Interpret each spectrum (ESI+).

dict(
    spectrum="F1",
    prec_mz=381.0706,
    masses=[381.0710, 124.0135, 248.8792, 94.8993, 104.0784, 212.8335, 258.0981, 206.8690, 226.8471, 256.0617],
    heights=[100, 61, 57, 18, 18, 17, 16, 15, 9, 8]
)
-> Reads as inorganic or metal-containing ion. This scan alone may not settle the call. Estimated probability 0.76. RT 0.3 min.

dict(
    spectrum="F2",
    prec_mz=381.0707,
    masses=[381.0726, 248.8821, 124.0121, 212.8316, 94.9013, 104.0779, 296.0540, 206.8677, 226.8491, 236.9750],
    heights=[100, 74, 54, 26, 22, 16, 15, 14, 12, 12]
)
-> Reads as inorganic or metal-containing ion. This scan alone may not settle the call. Estimated probability 0.78. RT 0.3 min.

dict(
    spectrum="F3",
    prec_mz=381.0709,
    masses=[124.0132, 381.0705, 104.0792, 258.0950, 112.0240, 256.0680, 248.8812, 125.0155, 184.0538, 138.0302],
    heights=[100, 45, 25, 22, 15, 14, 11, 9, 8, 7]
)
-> Reads as inorganic or metal-containing ion. This scan alone may not settle the call. Estimated probability 0.77. RT 0.3 min.

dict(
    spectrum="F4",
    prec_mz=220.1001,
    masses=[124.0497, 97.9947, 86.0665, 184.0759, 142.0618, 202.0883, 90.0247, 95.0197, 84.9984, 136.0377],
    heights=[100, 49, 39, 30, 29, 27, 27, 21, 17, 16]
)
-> Neutral losses: H2O to 202.0883. RT 0.5 min.

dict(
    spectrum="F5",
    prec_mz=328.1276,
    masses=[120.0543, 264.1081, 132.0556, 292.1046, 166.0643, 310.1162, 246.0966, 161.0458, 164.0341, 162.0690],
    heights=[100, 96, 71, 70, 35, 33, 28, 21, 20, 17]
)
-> Neutral losses: H2O to 310.1162, 2 H2O to 292.1046. Fragments with one fitting formula: 132.0556 C7H6N3+. Tentative formulas, best first: C15H19N3NaO4+ (score 0.10, explains 85%). RT 0.6 min.

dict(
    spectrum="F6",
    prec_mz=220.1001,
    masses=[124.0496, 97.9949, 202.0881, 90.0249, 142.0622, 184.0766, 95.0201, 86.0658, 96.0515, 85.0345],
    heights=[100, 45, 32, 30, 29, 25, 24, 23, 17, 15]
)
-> Neutral losses: H2O to 202.0881. RT 0.6 min.

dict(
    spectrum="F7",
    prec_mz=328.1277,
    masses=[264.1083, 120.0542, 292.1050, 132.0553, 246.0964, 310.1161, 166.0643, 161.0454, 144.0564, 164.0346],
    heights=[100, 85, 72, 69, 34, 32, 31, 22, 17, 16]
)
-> Neutral losses: H2O to 310.1161, 2 H2O to 292.1050. Fragments with one fitting formula: 132.0553 C7H6N3+. Tentative formulas, best first: C15H19N3NaO4+ (score 0.15, explains 87%). RT 0.6 min.

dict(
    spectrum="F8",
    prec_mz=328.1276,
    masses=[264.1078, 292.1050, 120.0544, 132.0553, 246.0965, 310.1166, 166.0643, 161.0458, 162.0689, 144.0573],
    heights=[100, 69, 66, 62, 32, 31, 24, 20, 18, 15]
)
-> Neutral losses: H2O to 310.1166, 2 H2O to 292.1050. Fragments with one fitting formula: 132.0553 C7H6N3+. Tentative formulas, best first: C15H19N3NaO4+ (score 0.13, explains 73%). RT 0.6 min.

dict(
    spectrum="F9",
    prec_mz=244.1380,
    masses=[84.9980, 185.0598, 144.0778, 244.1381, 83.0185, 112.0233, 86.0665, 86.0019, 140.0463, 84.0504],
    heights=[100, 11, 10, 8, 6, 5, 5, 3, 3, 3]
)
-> Tentative formulas, best first: C12H22NO2S+ (score 0.15, explains 33%). RT 0.8 min.

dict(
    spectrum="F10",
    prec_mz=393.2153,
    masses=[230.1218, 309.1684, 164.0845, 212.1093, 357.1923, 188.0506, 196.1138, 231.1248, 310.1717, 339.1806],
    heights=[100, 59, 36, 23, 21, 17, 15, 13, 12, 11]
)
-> Neutral losses: 2 H2O to 357.1923. RT 0.8 min.

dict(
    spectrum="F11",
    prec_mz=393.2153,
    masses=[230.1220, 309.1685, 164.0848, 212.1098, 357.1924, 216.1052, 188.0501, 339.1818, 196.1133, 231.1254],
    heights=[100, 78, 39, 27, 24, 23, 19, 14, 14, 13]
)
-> Neutral losses: 2 H2O to 357.1924, 3 H2O to 339.1818. RT 0.8 min.

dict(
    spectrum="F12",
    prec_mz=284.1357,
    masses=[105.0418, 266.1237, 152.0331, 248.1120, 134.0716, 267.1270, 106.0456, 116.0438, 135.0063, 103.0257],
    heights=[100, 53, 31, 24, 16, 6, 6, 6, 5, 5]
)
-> Neutral losses: H2O to 266.1237. RT 0.8 min.

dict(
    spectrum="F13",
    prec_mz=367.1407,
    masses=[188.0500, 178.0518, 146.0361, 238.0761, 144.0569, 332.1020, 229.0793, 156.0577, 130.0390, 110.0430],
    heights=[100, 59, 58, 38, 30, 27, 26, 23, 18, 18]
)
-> Neutral losses: H2O + NH3 to 332.1020. RT 0.8 min.

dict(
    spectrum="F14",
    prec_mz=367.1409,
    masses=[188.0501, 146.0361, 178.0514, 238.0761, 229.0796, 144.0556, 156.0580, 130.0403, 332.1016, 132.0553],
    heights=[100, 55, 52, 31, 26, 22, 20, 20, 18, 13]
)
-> Neutral losses: H2O + NH3 to 332.1016. Fragments with one fitting formula: 132.0553 C7H6N3+. RT 0.9 min.

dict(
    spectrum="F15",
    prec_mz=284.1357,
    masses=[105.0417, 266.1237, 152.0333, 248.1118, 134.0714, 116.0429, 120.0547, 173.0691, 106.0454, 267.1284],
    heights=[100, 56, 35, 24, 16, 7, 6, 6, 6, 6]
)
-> Neutral losses: H2O to 266.1237. Tentative formulas, best first: C11H18N5O4+ (score 0.67, explains 63%). Top candidate: [M+H]+ of C11H17N5O4. Under C11H18N5O4+: fragment formulas: 266.1237 C11H16N5O3+, 134.0714 C7H8N3+, 120.0547 C6H6N3+. RT 0.9 min.

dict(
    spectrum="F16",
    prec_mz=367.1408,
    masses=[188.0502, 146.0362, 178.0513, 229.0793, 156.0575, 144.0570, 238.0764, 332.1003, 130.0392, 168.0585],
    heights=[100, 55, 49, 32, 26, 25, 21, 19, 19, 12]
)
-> Fragments with one fitting formula: 130.0392 C7H4N3+. RT 0.9 min.

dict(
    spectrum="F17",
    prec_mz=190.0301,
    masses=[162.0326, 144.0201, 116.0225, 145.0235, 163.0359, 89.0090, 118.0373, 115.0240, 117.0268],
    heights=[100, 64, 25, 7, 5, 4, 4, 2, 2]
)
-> Reads as calcium adduct ion (CaC6H13NOCl+). Estimated probability 0.62. RT 1.1 min.

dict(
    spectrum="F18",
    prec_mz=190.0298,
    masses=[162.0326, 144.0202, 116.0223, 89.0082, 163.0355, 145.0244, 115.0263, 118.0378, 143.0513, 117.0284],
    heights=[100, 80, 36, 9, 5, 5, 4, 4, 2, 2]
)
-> Reads as calcium adduct ion (CaC6H13NOCl+). Estimated probability 0.62. RT 1.1 min.

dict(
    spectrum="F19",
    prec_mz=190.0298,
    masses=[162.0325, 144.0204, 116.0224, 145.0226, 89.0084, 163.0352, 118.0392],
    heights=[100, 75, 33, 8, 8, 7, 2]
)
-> Reads as calcium adduct ion (CaC6H13NOCl+). Estimated probability 0.62. RT 1.2 min.

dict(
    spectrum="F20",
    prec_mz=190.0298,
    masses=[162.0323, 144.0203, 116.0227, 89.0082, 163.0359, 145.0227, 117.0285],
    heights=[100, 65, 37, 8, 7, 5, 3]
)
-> Reads as calcium adduct ion (CaC6H13NOCl+). Estimated probability 0.62. RT 1.2 min.

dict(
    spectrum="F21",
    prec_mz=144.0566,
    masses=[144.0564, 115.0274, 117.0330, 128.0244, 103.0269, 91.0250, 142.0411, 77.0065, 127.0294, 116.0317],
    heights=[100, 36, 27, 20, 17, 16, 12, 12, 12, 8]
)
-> Neutral losses: NH3 to 127.0294. RT 1.3 min.

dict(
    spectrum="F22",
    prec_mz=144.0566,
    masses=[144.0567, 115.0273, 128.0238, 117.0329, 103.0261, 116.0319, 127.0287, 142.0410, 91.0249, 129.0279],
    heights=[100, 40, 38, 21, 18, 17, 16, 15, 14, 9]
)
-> Neutral losses: NH3 to 127.0287. RT 1.3 min.

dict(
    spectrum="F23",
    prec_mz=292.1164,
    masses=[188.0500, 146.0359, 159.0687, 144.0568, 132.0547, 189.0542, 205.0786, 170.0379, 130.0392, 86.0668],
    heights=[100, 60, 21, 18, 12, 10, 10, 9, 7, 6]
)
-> Fragments with one fitting formula: 132.0547 C7H6N3+, 130.0392 C7H4N3+. RT 1.5 min.

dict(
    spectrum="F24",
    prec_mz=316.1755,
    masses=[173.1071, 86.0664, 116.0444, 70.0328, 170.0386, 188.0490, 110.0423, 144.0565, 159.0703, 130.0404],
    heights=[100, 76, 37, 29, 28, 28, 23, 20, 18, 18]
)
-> Fragments with one fitting formula: 173.1071 C11H13N2+. RT 1.5 min.

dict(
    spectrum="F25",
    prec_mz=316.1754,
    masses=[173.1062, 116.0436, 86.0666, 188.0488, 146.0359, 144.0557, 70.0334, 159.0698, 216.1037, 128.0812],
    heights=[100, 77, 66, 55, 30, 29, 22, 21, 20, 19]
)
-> Fragments with one fitting formula: 128.0812 C5H10N3O+. RT 1.5 min.

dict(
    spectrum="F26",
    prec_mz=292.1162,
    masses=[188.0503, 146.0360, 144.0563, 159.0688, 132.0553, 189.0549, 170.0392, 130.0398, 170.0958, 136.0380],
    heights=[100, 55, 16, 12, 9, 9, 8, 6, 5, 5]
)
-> Fragments with one fitting formula: 132.0553 C7H6N3+, 130.0398 C7H4N3+. RT 1.5 min.

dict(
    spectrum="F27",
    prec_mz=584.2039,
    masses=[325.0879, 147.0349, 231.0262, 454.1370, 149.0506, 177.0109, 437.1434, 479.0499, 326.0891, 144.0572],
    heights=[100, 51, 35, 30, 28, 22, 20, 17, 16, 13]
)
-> No confident match or formula. RT 1.5 min.

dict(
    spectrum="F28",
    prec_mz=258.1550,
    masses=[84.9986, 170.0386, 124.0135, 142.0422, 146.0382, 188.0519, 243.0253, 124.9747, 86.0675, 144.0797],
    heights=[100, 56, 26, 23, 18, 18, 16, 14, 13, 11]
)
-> No confident match or formula. RT 1.7 min.

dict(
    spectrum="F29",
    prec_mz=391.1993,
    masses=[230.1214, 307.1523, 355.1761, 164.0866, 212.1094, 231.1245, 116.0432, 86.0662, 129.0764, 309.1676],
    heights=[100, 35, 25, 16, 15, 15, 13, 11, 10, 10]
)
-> Neutral losses: 2 H2O to 355.1761. RT 1.7 min.

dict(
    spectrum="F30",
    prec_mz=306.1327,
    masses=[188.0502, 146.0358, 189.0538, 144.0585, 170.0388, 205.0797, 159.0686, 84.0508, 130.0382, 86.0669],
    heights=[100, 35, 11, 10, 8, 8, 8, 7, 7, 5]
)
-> Tentative formulas, best first: C16H20NO5+ (score 0.17, explains 45%). RT 1.8 min.

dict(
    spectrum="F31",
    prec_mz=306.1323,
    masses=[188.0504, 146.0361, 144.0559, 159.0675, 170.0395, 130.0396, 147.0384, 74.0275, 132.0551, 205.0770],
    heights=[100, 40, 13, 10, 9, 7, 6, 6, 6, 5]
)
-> Fragments with one fitting formula: 132.0551 C7H6N3+, 130.0396 C7H4N3+. RT 1.8 min.

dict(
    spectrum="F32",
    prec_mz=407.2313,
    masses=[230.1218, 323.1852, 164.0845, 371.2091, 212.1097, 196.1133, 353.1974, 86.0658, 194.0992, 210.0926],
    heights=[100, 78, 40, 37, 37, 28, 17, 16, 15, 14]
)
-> Neutral losses: 2 H2O to 371.2091, 3 H2O to 353.1974. RT 1.9 min.

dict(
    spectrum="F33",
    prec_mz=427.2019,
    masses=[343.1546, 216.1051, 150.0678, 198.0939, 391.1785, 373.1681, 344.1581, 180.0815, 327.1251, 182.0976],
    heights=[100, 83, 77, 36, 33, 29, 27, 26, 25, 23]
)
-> Neutral losses: 2 H2O to 391.1785, 3 H2O to 373.1681. RT 1.9 min.

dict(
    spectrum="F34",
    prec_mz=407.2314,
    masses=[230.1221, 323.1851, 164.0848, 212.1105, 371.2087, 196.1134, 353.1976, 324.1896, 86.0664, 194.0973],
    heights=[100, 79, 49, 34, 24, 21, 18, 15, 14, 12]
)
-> Neutral losses: 2 H2O to 371.2087, 3 H2O to 353.1976. RT 2.0 min.

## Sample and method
Organism listed for the study: Several mushrooms species
Mass spectrometer: impact HD
Setting: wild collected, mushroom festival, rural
Material: mushroom fruiting body tissue
Extract: methanol
Study: Mount Pisgah Mushrooms 2019 Samples
Keywords: Mushrooms, Mount Pisgah
